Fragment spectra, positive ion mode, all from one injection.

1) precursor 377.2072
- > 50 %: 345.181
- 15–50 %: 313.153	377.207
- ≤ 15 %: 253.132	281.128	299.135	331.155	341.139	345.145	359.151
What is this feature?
Ion C20H29N2O5+, likely [M+H]+ of C20H28N2O5; structure open. Confidence 0.84. Retention 315 s.
Fragment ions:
  m/z 377.207 C20H29N2O5+ precursor
  m/z 345.181 C19H25N2O4+
  m/z 281.128 C17H17N2O2+

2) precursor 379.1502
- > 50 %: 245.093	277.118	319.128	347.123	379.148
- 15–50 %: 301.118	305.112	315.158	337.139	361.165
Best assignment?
Ion formula probably C18H23N2O7+. Confidence 0.65. Retention 318 s.
Fragment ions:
  m/z 379.148 C18H23N2O7+ precursor
  m/z 347.123 C17H19N2O6+
  m/z 337.139 C16H21N2O6+
  m/z 319.128 C16H19N2O5+
  m/z 305.112 C15H17N2O5+
  m/z 301.118 C16H17N2O4+
  m/z 277.118 C14H17N2O4+

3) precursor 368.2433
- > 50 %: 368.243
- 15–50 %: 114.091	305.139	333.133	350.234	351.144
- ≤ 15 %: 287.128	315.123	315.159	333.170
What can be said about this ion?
Ion C20H34NO5+, likely [M+H]+ of C20H33NO5; structure open. Retention 318 s.

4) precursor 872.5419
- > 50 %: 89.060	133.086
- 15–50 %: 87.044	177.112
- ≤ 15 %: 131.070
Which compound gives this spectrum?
[M+NH4]+ of C38H78O20, probably OCCOCCOCCOCCOCCOCCOCCOCCOCCOCCOCCOCCOCCOCCOCCOCCOCCOCCOCCO. Likely class: Organooxygen compounds. Confidence 0.73. Retention 320 s.
Structure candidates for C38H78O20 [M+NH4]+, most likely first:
  OCCOCCOCCOCCOCCOCCOCCOCCOCCOCCOCCOCCOCCOCCOCCOCCOCCOCCOCCO, p=0.73
  something else, p=0.27
Fragment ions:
  m/z 177.112 C8H17O4+ from *CCOCCOCCOCCO
  m/z 133.086 C6H13O3+ from *CCOCCOCCO
  m/z 131.070 C6H11O3+
  m/z 89.060 C4H9O2+ from *CCOCCO
  m/z 87.044 C4H7O2+

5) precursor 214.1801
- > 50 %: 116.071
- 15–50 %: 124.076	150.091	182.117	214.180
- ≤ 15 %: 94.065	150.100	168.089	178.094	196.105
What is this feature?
Tentatively 1-heptan-2-ylpyrrolidine-2-carboxylic acid, CCCCCC(C)N1CCCC1C(=O)O (C12H23NO2, [M+H]+). Confidence 0.54. Retention 321 s.
Structure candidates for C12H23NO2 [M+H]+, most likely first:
  1-heptan-2-ylpyrrolidine-2-carboxylic acid, CCCCCC(C)N1CCCC1C(=O)O, p=0.54
  something else, p=0.46
Fragment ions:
  m/z 214.180 C12H24NO2+ precursor
  m/z 116.071 C5H10NO2+
  m/z 94.065 C6H8N+

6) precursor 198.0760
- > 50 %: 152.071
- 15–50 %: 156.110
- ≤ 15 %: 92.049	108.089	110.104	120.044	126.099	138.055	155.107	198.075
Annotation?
Ion C9H12NO4+, likely [M+H]+ of C9H11NO4; structure open. Confidence 0.82. Retention 321 s.
Fragment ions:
  m/z 198.075 C9H12NO4+ precursor
  m/z 152.071 C8H10NO2+
  m/z 138.055 C7H8NO2+
  m/z 120.044 C7H6NO+
  m/z 92.049 C6H6N+

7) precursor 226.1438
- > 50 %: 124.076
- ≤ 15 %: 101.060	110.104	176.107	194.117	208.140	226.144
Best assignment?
Ion C12H20NO3+, likely [M+H]+ of C12H19NO3; structure open. Confidence 0.82. Retention 322 s.
Fragment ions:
  m/z 226.144 C12H20NO3+ precursor
  m/z 194.117 C11H16NO2+
  m/z 176.107 C11H14NO+
  m/z 124.076 C7H10NO+
  m/z 101.060 C5H9O2+

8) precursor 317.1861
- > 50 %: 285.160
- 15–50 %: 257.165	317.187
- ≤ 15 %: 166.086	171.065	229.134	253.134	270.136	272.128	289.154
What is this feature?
Tentatively Amquinate, CCCc1cc2c(O)c(C(=O)OC)cnc2cc1N(CC)CC or a related isomer (C18H24N2O3, [M+H]+). Confidence 0.51. Retention 326 s.
Structure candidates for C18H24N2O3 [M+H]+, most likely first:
  Amquinate, CCCc1cc2c(O)c(C(=O)OC)cnc2cc1N(CC)CC, p=0.18
  CCC1=C(C)C(=O)NC1=Cc1[nH]c(C)c(C)c1CCC(=O)OC, p=0.08
  something else, p=0.74
Fragment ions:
  m/z 317.187 C18H25N2O3+ precursor
  m/z 289.154 C16H21N2O3+
  m/z 285.160 C17H21N2O2+
  m/z 272.128 C16H18NO3+
  m/z 257.165 C16H21N2O+
  m/z 253.134 C16H17N2O+
  m/z 229.134 C14H17N2O+
  m/z 166.086 C9H12NO2+

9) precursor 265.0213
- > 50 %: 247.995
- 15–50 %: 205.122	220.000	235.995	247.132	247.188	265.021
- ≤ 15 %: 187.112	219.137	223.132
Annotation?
Tentative formulas, best first: C12H6N2NaO4+ 0.72; C7H10N2O7P+ 0.27. The first would be C12H6N2O4 as [M+Na]+. Neutral losses: NH3 to 247.995, CH3NO to 220.000. Retention 327 s.

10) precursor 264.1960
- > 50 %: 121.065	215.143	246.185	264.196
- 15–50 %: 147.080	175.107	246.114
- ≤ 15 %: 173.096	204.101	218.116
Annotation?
Ion formula probably C16H26NO2+. The call may need more than this one scan. Confidence 0.61. Retention 329 s.
Fragment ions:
  m/z 264.196 C16H26NO2+ precursor
  m/z 246.185 C16H24NO+
  m/z 215.143 C15H19O+
  m/z 147.080 C10H11O+
  m/z 121.065 C8H9O+

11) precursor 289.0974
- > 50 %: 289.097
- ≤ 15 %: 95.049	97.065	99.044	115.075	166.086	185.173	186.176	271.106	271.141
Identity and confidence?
By mass alone: 99.044 C5H7O2+, 97.065 C6H9O+, 95.049 C6H7O+. Retention 332 s.

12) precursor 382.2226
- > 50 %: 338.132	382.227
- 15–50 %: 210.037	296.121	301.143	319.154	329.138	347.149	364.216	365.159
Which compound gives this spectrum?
Unassigned. Retention 332 s.

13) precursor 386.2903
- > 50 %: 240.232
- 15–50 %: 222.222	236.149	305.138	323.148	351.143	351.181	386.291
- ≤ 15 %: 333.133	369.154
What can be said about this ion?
Neutral losses: C6H10O4 to 240.232. Retention 333 s.

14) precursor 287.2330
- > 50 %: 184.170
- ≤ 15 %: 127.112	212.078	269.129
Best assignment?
Ion C15H31N2O3+, likely [M+H]+ of C15H30N2O3; structure open. Likely class: Carboxylic acids and derivatives. Confidence 0.83. Retention 333 s.
Structure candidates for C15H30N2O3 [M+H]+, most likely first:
  carboxymethyl-dimethyl-[3-(octanoylamino)propyl]azanium, CCCCCCCC(=O)NCCC[N+](C)(C)CC(=O)[O-], p=0.50
  something else, p=0.50
Fragment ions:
  m/z 184.170 C11H22NO+
  m/z 127.112 C8H15O+

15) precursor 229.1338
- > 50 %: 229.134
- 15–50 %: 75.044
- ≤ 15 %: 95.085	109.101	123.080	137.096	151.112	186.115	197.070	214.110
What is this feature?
Ion formula probably C14H17N2O+. The call may need more than this one scan. Confidence 0.83. Retention 334 s.
Fragment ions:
  m/z 229.134 C14H17N2O+ precursor
  m/z 214.110 C13H14N2O+•
  m/z 186.115 C12H14N2+•
  m/z 151.112 C10H15O+
  m/z 137.096 C9H13O+
  m/z 123.080 C8H11O+
  m/z 109.101 C8H13+
  m/z 95.085 C7H11+

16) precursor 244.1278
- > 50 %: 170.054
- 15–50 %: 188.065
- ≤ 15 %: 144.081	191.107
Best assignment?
Composition C13H21ClNO+; not identified further. The selected precursor is its M+2 isotope peak. Retention 336 s.

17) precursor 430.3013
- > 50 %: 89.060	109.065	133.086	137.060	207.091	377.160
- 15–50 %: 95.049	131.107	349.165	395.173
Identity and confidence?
Ion C19H44NO9+, likely [M+NH4]+ of C19H40O9; structure open. Likely class: Organooxygen compounds. A better scan would help confirm this. Confidence 0.92. Retention 336 s.
Structure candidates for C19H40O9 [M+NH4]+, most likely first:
  CCCOCCOCCOCCOCCOCCOCCOCCOCCO, p=0.49
  CC(C)OCCOCCOCCOCCOCCOCCOCCOCCO, p=0.06
  something else, p=0.45
Fragment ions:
  m/z 137.060 C8H9O2+
  m/z 133.086 C6H13O3+
  m/z 131.107 C7H15O2+
  m/z 109.065 C7H9O+
  m/z 95.049 C6H7O+
  m/z 89.060 C4H9O2+

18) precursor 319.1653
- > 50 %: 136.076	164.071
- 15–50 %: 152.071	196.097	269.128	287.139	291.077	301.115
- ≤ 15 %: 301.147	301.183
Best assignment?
Tentative formulas, best first: C17H23N2O4+ 0.29. Neutral losses: CH4O to 287.139. By mass alone: 152.071 C8H10NO2+, 136.076 C8H10NO+. Retention 336 s.

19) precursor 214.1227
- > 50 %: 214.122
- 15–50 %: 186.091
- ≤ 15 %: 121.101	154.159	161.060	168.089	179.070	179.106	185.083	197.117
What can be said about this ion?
Ion C14H16NO+, likely [M+H]+ of C14H15NO; structure open. Confidence 0.82. Retention 339 s.
Fragment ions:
  m/z 214.122 C14H16NO+ precursor
  m/z 186.091 C12H12NO+

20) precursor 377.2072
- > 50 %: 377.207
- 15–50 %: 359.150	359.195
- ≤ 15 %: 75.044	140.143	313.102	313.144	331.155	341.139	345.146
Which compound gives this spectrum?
Ion formula probably C20H29N2O5+. A better scan would help confirm this. Confidence 0.76. Retention 341 s.
Fragment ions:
  m/z 377.207 C20H29N2O5+ precursor
  m/z 359.195 C20H27N2O4+
  m/z 331.155 C19H23O5+
  m/z 313.144 C19H21O4+
  m/z 140.143 C9H18N+
  m/z 75.044 C3H7O2+

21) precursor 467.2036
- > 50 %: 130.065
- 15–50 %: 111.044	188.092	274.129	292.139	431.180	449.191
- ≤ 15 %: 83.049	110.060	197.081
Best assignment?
Tentative formulas, best first: C22H31N2O9+ 0.33. By mass alone: 130.065 C9H8N+, 111.044 C6H7O2+, 110.060 C6H8NO+, 83.049 C5H7O+. Retention 341 s.

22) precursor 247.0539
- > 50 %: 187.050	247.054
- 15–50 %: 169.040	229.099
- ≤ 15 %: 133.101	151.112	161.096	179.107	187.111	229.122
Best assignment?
No annotation. Retention 342 s.

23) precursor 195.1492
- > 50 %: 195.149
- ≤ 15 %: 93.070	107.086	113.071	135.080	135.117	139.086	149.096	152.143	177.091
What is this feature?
Ion formula probably C11H19N2O+. Confidence 0.82. Retention 347 s.
Fragment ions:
  m/z 195.149 C11H19N2O+ precursor
  m/z 152.143 C10H18N+
  m/z 149.096 C10H13O+
  m/z 139.086 C7H11N2O+
  m/z 135.117 C10H15+
  m/z 135.080 C9H11O+
  m/z 113.071 C5H9N2O+
  m/z 107.086 C8H11+
  m/z 93.070 C7H9+

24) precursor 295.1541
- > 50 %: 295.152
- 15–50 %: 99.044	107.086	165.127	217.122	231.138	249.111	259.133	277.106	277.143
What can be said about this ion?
Ion C16H23O5+, likely [M+H]+ of C16H22O5; structure open. Confidence 0.83. Retention 348 s.
Fragment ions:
  m/z 295.152 C16H23O5+ precursor
  m/z 277.143 C16H21O4+
  m/z 259.133 C16H19O3+
  m/z 249.111 C14H17O4+
  m/z 231.138 C15H19O2+
  m/z 217.122 C14H17O2+
  m/z 165.127 C11H17O+
  m/z 107.086 C8H11+
  m/z 99.044 C5H7O2+

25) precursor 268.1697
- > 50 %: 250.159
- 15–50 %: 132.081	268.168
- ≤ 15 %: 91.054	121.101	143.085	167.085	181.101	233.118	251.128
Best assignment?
Likely Azacyclonol, OC(c1ccccc1)(c1ccccc1)C1CCNCC1 or a close isomer (C18H21NO, [M+H]+). Confidence 0.75. Retention 352 s.
Structure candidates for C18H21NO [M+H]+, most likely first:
  Azacyclonol, OC(c1ccccc1)(c1ccccc1)C1CCNCC1, p=0.31
  something else, p=0.69
Fragment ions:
  m/z 268.168 C18H22NO+ precursor
  m/z 250.159 C18H20N+
  m/z 181.101 C14H13+
  m/z 167.085 C13H11+
  m/z 143.085 C11H11+
  m/z 132.081 C9H10N+
  m/z 91.054 C7H7+

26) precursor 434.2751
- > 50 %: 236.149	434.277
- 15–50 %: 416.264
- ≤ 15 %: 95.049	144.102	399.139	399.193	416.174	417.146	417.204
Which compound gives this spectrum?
Ion formula probably C21H40NO8+. The call may need more than this one scan. Confidence 0.59. Retention 354 s.
Fragment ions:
  m/z 434.277 C21H40NO8+ precursor
  m/z 416.264 C21H38NO7+
  m/z 236.149 C10H22NO5+
  m/z 95.049 C6H7O+

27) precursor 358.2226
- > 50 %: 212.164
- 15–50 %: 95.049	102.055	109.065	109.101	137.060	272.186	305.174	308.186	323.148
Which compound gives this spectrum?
Tentative formulas, best first: C18H32NO6+ 0.66. If C18H32NO6+: fragment formulas: 308.186 C17H26NO4+, 305.174 C18H25O4+, 272.186 C14H26NO4+, 212.164 C12H22NO2+, 137.060 C8H9O2+, 109.101 C8H13+, 109.065 C7H9O+, 95.049 C6H7O+. Neutral losses: C6H10O4 to 212.164. Retention 359 s.

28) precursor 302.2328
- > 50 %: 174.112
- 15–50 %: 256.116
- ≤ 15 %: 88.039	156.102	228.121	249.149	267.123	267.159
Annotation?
Ion formula probably C16H32NO4+. Confidence 0.77. Retention 361 s.
Fragment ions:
  m/z 174.112 C8H16NO3+
  m/z 156.102 C8H14NO2+
  m/z 88.039 C3H6NO2+

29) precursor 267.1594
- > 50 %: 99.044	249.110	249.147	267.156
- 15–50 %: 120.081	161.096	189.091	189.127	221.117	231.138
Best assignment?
Neutral losses: 2 H2O to 231.138, C2H6O to 221.117. By mass alone: 120.081 C8H10N+, 99.044 C5H7O2+. Retention 362 s.

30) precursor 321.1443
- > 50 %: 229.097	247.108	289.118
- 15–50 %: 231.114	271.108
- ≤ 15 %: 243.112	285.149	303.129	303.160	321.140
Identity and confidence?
Composition C12H27NaO6P+; not identified further. This ion alone may not settle the call. Retention 364 s.

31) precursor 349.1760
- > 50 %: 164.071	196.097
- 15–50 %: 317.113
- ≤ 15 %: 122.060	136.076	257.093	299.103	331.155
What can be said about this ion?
Tentative formulas, best first: C18H25N2O5+ 0.25. By mass alone: 136.076 C8H10NO+, 122.060 C7H8NO+. Retention 367 s.

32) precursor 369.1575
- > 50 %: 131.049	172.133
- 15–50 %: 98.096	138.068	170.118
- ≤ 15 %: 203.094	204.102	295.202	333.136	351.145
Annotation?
Tentative formulas, best first: C18H26ClN2O4+ 0.34. Neutral losses: 2 H2O to 333.136. By mass alone: 172.133 C9H18NO2+, 170.118 C9H16NO2+, 98.096 C6H12N+. Retention 368 s.

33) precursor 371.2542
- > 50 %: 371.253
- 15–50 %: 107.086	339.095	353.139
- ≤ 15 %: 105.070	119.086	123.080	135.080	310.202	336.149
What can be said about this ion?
Composition C19H35N2O5+; not identified further. A better scan would help confirm this. Confidence 0.92. Retention 372 s.
Fragment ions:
  m/z 371.253 C19H35N2O5+ precursor
  m/z 310.202 C17H28NO4+
  m/z 135.080 C9H11O+
  m/z 123.080 C8H11O+
  m/z 119.086 C9H11+
  m/z 107.086 C8H11+
  m/z 105.070 C8H9+

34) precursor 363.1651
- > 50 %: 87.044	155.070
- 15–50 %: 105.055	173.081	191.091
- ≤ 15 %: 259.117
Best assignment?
Tentatively CC(O)CC(=O)OC(C)CC(=O)OC(C)CC(=O)OC(C)CC(=O)O (C16H26O9, [M+H]+). Confidence 0.64. Retention 373 s.
Structure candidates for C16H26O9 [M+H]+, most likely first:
  CC(O)CC(=O)OC(C)CC(=O)OC(C)CC(=O)OC(C)CC(=O)O, p=0.64
  something else, p=0.36
Fragment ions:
  m/z 259.117 C12H19O6+
  m/z 191.091 C8H15O5+
  m/z 173.081 C8H13O4+
  m/z 155.070 C8H11O3+
  m/z 105.055 C4H9O3+
  m/z 87.044 C4H7O2+

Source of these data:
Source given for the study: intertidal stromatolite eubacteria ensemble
Acquired on: Q Exactive
Study design: Dissolved organic matter in water from an intertidal stromatolite barrage pool was profiled at ten flagged sites over two days. The data pair with extracts of stromatolite substrate cores from the same site. Site S9 is marine water.
Material: pool water (dissolved organic matter)
Method: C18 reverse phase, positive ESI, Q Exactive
Setting: stromatolite barrage pool
Site: S10
Data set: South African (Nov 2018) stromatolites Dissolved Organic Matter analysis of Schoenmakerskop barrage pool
